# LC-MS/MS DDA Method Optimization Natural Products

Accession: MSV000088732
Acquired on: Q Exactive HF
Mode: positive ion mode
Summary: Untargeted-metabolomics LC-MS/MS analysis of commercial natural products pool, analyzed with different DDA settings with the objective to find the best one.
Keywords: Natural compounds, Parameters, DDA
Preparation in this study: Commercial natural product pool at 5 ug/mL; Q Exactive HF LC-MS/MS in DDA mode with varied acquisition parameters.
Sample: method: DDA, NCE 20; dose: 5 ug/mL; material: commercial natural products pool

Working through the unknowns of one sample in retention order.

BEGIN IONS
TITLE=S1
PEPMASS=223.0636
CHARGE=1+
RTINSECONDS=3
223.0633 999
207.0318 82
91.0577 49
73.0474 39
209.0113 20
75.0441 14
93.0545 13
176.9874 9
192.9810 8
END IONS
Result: Reads as siloxane background ion.

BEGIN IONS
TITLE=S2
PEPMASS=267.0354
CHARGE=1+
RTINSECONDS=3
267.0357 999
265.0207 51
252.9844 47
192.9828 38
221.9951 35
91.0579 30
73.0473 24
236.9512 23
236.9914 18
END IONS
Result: Reads as metal adduct ion. This scan alone may not settle the call.

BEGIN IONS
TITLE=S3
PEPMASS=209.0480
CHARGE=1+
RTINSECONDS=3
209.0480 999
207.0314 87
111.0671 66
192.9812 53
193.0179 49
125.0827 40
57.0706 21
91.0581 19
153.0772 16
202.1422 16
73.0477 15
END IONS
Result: Reads as metal adduct ion. This scan alone may not settle the call.

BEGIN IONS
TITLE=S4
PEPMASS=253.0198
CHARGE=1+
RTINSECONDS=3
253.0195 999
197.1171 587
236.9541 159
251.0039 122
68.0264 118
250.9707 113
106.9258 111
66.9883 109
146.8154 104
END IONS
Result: Likely iron adduct ion: FeC7H17O4S+. This scan alone may not settle the call.

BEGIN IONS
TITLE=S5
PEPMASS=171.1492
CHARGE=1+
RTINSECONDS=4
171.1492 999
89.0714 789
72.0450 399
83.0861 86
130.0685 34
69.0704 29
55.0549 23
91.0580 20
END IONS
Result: C9H19N2O+; most likely C9H18N2O as [M+H]+. No structure assigned.
Possible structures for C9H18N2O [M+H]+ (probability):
3-Cyclohexyl-1,1-dimethylurea, CN(C)C(=O)NC1CCCCC1 (0.14)
not listed (0.86)
Fragment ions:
72.0450 C3H6NO+ (loss of C6H13N)
83.0861 C6H11+ (loss of C3H8N2O)
89.0714 C3H9N2O+ (loss of C6H10)
171.1492 precursor

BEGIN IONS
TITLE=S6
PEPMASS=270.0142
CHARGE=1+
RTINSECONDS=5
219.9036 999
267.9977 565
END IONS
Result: Likely magnesium adduct ion: MgC14H7O3Na+. This scan alone may not settle the call.

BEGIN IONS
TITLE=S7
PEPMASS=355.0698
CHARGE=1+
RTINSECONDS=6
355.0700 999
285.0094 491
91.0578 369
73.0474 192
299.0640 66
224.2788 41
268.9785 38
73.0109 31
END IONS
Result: Reads as siloxane background ion.

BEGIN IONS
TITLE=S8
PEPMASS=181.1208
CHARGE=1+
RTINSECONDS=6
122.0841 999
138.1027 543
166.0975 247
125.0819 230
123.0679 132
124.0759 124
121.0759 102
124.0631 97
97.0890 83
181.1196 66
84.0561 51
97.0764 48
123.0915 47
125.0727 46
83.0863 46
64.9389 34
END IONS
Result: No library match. Formula: undetermined. Small ions: 166.0975 C8H12N3O+, 138.1027 C7H12N3+, 125.0819 C5H9N4+, 124.0759 C7H10NO+, 121.0759 C7H9N2+, 84.0561 C3H6N3+.

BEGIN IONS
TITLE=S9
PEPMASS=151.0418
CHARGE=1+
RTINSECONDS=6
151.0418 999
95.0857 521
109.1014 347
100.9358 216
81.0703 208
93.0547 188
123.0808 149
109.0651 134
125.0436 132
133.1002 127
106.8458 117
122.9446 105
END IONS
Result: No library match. Formula: undetermined. Small ions: 93.0547 C3H9O3+.

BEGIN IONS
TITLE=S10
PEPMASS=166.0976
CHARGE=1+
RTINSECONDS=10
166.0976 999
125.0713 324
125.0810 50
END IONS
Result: Composition C8H12N3O+; not identified further. This scan alone may not settle the call.
Fragment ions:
125.0713 C6H9N2O+ (loss of C2H3N)
166.0976 precursor

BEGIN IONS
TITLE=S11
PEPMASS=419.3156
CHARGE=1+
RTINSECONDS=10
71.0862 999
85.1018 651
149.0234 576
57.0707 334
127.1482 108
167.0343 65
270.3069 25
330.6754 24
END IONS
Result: C26H43O4+; most likely C26H42O4 as [M+H]+. No structure assigned.
Possible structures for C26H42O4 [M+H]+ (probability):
Diisononyl phthalate, CC(C)CCCCCCOC(=O)c1ccccc1C(=O)OCCCCCCC(C)C (0.30)
Bis(3,5,5-trimethylhexyl) phthalate, CC(CCOC(=O)c1ccccc1C(=O)OCCC(C)CC(C)(C)C)CC(C)(C)C (0.05)
bis(2,4-dimethylheptyl) benzene-1,2-dicarboxylate, CCCC(C)CC(C)COC(=O)c1ccccc1C(=O)OCC(C)CC(C)CCC (0.03)
not listed (0.62)
Fragment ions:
57.0707 C4H9+
71.0862 C5H11+
85.1018 C6H13+
127.1482 C9H19+
149.0234 C8H5O3+
167.0343 C8H7O4+

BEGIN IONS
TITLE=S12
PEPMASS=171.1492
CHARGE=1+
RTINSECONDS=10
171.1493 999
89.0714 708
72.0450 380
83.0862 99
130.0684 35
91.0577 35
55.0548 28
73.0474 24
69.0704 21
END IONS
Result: C9H19N2O+; most likely C9H18N2O as [M+H]+. No structure assigned.
Possible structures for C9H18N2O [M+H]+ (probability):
3-Cyclohexyl-1,1-dimethylurea, CN(C)C(=O)NC1CCCCC1 (0.14)
not listed (0.86)
Fragment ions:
72.0450 C3H6NO+ (loss of C6H13N)
83.0862 C6H11+ (loss of C3H8N2O)
89.0714 C3H9N2O+ (loss of C6H10)
171.1493 precursor

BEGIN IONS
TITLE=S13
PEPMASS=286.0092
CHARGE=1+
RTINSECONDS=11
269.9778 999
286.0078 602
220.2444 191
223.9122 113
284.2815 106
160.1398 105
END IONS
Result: Reads as inorganic or metal-containing ion. This scan alone may not settle the call.

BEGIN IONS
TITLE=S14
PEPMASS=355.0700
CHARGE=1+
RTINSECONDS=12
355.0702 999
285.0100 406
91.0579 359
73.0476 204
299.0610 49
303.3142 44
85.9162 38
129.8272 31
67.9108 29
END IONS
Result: Reads as siloxane background ion.

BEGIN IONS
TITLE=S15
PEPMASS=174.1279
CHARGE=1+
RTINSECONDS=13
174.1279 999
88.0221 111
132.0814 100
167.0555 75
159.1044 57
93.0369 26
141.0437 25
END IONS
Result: Composition C12H16N+; not identified further. This scan alone may not settle the call.

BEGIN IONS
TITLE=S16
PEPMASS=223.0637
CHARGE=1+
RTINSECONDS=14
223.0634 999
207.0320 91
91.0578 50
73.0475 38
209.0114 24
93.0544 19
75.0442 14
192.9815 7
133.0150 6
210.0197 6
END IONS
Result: Reads as siloxane background ion.
